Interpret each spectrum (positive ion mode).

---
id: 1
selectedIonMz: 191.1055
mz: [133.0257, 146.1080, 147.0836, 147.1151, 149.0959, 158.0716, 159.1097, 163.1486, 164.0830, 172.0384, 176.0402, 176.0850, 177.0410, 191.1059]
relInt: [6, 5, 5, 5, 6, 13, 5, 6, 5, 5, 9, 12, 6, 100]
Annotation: Best ion formula, uncertain: C12H15O2+. Retention time: 2.2 min.

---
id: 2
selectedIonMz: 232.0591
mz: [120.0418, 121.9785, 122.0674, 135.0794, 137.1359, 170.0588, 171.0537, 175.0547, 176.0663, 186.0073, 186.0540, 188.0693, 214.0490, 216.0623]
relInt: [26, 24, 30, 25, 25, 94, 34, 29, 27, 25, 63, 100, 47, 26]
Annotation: C12H10NO4+; most likely C12H9NO4 as [M+H]+. No structure assigned. Much of the strong signal is not assigned to this ion. Retention time: 1.4 min.

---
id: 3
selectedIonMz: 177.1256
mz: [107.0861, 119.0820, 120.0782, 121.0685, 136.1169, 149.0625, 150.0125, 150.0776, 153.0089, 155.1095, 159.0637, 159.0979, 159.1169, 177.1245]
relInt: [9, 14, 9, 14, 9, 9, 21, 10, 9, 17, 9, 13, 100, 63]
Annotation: No confident match or formula. Retention time: 0.9 min.

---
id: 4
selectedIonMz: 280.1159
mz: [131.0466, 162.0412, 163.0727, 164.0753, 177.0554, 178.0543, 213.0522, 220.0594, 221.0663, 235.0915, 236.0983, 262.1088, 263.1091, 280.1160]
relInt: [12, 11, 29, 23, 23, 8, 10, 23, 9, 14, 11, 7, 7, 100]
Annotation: Best ion formula, uncertain: C14H18NO5+. A better scan would help confirm this. Retention time: 1.5 min.

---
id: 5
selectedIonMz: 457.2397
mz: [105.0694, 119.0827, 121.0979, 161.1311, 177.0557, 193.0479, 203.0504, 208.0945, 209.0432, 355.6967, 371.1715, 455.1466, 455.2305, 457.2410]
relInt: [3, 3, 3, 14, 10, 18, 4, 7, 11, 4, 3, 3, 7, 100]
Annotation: Fragments with one fitting formula: 161.1311 C12H17+, 105.0694 C8H9+. Retention time: 1.9 min.

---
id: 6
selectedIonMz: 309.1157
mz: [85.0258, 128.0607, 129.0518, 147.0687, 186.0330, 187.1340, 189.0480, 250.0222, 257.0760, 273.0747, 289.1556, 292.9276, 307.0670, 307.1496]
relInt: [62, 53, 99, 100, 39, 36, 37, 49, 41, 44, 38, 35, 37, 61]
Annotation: Unassigned. Retention time: 2.2 min.

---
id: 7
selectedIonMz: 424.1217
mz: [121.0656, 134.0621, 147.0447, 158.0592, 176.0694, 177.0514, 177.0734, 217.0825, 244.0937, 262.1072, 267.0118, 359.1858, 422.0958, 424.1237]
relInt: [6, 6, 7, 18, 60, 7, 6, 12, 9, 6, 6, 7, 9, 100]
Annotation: No confident match or formula. Retention time: 1.6 min.

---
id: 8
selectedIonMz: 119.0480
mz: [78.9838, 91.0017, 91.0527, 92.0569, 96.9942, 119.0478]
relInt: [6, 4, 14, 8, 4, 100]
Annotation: The ion is C8H7O+. Possibly formed in the source. Retention time: 1.2 min.

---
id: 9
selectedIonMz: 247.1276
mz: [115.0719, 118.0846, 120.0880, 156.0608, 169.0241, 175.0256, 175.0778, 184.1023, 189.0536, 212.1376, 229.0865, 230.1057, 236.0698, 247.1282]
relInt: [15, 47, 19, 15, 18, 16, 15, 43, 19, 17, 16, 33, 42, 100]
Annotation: Neutral losses: C5H7NO3 to 118.0846. Fragments with one fitting formula: 118.0846 C5H12NO2+. Retention time: 0.8 min.

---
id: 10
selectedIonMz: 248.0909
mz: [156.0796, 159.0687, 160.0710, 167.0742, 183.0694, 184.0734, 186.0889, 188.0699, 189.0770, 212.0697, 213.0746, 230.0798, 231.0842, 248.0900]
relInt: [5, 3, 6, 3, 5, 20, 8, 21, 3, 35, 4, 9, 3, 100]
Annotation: Neutral losses: H2O to 230.0798, 2 H2O to 212.0697, C2H4O2 to 188.0699. Fragments with one fitting formula: 156.0796 C11H10N+. Retention time: 1.5 min.

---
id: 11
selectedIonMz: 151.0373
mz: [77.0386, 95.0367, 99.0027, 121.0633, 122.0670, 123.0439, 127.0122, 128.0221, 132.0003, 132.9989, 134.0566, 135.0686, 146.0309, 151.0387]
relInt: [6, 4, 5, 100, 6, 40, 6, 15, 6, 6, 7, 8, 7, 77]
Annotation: Best ion formula, uncertain: C8H7O3+. A better scan would help confirm this. Retention time: 0.5 min.

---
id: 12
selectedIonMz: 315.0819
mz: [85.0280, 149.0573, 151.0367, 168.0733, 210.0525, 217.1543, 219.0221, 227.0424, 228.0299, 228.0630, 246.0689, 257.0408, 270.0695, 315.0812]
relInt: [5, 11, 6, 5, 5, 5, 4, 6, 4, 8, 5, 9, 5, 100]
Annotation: Best ion formula, uncertain: C15H16NaO6+. Retention time: 2.0 min.

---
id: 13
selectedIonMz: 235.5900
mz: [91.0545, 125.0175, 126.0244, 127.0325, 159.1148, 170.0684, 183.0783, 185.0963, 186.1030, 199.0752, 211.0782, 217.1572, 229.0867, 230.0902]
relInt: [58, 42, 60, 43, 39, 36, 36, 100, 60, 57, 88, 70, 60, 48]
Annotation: No annotation. Retention time: 2.2 min.

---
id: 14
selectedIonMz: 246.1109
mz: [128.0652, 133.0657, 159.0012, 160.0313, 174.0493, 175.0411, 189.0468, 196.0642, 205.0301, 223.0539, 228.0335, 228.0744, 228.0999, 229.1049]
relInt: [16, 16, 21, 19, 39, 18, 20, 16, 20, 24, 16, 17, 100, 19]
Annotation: Neutral losses: H2O to 228.0999. Retention time: 2.1 min.

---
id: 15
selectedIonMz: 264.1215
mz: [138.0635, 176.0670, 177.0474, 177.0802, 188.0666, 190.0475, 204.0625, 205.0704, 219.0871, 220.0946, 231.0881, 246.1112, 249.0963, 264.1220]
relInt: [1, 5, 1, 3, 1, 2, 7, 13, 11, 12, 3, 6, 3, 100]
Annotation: Best ion formula, uncertain: C14H18NO4+. This spectrum alone may not be enough to confirm it. Retention time: 1.6 min.

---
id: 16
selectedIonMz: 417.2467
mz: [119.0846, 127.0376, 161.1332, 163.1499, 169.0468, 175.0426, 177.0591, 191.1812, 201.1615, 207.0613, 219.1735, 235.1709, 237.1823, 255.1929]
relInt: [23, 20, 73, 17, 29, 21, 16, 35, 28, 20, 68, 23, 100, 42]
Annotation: Fragments with one fitting formula: 127.0376 C6H7O3+, 119.0846 C9H11+. Retention time: 2.3 min.

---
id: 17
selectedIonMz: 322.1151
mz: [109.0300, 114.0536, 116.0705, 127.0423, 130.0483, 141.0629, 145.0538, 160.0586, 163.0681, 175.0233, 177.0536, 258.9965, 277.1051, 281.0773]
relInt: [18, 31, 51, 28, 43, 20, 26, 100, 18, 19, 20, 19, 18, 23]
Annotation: Fragments with one fitting formula: 130.0483 C5H8NO3+, 114.0536 C5H8NO2+. Retention time: 0.8 min.

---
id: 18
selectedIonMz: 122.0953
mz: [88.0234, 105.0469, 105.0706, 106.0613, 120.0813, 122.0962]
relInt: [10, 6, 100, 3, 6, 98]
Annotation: Best ion formula, uncertain: C8H12N+. Retention time: 1.1 min.

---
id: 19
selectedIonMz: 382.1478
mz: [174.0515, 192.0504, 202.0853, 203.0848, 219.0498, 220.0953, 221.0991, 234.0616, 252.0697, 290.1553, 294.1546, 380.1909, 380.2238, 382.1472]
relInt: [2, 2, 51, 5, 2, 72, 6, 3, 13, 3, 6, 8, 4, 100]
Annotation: Neutral losses: C6H10O5 to 220.0953, C6H12O6 to 202.0853. Retention time: 1.2 min.

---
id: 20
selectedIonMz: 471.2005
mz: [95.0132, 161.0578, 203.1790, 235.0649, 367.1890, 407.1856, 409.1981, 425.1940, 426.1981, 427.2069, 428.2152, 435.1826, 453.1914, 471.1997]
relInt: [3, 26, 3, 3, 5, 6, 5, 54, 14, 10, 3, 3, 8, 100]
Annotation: The ion is C26H31O8+. Retention time: 2.6 min.

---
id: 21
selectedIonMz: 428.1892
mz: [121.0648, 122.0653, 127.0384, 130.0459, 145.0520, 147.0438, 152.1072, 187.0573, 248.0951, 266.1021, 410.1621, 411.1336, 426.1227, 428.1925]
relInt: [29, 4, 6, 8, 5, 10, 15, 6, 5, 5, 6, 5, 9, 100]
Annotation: Fragments with one fitting formula: 127.0384 C6H7O3+. Retention time: 1.6 min.

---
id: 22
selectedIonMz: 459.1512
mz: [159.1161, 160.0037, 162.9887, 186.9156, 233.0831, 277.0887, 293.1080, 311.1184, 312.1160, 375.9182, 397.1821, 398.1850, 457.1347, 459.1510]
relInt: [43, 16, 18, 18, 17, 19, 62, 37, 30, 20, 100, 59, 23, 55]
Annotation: Fragments with one fitting formula: 159.1161 C12H15+. Retention time: 0.9 min.

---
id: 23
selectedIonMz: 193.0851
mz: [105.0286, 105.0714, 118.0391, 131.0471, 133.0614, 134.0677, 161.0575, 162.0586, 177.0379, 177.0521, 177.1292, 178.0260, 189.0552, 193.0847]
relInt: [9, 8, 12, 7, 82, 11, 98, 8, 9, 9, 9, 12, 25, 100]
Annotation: C11H13O3+; most likely C11H12O3 as [M+H]+. No structure assigned. Retention time: 2.3 min.

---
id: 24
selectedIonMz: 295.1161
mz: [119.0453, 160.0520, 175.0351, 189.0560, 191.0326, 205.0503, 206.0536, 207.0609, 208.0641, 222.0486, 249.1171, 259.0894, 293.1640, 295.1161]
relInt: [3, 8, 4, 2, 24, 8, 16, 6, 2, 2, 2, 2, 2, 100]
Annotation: C15H19O6+; most likely C15H18O6 as [M+H]+. No structure assigned. Retention time: 1.9 min.

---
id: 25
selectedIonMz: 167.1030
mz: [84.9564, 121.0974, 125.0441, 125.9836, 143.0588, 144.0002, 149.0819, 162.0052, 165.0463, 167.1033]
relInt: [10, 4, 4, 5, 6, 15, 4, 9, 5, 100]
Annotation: Neutral losses: CH2O2 to 121.0974. Retention time: 2.2 min.

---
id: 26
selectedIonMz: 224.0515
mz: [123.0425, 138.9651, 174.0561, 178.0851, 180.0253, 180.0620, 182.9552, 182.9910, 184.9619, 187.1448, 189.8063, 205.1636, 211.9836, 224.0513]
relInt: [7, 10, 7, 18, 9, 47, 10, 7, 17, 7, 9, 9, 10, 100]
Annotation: The ion is C8H11NNaO5+. Another ion of the same compound would help confirm this. Retention time: 0.8 min.

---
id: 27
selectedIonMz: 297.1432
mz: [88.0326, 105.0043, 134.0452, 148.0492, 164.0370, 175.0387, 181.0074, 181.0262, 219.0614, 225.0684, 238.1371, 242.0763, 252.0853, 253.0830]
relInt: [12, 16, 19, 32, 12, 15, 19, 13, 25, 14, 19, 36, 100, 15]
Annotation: Neutral losses: C2H7N to 252.0853. Fragments with one fitting formula: 134.0452 C5H4N5+. Retention time: 1.7 min.

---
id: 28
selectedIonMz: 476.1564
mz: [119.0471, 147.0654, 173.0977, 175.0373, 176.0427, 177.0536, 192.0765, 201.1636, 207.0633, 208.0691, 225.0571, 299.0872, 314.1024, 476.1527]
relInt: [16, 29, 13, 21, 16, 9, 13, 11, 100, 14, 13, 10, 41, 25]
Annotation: Fragments with one fitting formula: 147.0654 C7H7N4+. Retention time: 2.1 min.

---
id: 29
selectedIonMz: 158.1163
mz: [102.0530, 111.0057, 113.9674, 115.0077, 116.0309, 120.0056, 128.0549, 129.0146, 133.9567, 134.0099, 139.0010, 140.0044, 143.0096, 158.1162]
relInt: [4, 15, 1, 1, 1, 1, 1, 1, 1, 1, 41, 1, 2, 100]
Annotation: Best ion formula, uncertain: C8H16NO2+. A better scan would help confirm this. Retention time: 0.4 min.

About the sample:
Source: Citrus sinensis
Instrument: maXis 4G
Preparation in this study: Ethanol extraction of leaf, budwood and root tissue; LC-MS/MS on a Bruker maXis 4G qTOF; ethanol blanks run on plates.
Disease rating: 3
Strain: Parson Brown scion
Material: Budwood
Genotype: rootstock Sour Orange
Extract: ethanol
Health: Sick
Setting: orchard grove
Title: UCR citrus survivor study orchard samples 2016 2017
